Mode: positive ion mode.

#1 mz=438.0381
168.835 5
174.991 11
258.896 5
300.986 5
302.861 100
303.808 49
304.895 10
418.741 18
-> Reads as inorganic or metal-containing ion. Estimated probability 0.65. RT = 512 s

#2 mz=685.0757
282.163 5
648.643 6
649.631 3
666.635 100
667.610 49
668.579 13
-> Reads as inorganic or metal-containing ion. A better scan would help confirm this. Estimated probability 0.75. RT = 745 s

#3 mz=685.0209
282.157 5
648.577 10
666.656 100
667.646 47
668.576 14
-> Reads as inorganic or metal-containing ion. Estimated probability 0.65. RT = 781 s

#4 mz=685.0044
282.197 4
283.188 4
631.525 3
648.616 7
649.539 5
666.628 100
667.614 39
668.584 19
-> Reads as inorganic or metal-containing ion. Estimated probability 0.80. RT = 827 s

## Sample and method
Organism: Fungi
MS platform: amaZon X
Study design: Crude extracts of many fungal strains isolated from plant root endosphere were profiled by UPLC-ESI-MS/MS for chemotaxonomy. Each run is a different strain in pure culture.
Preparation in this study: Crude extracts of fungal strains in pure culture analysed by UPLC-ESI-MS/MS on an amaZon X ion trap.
Material: crude extract of pure fungal culture
Method: UPLC-ESI-MS/MS, amaZon X
Setting: root endosphere isolate
Title: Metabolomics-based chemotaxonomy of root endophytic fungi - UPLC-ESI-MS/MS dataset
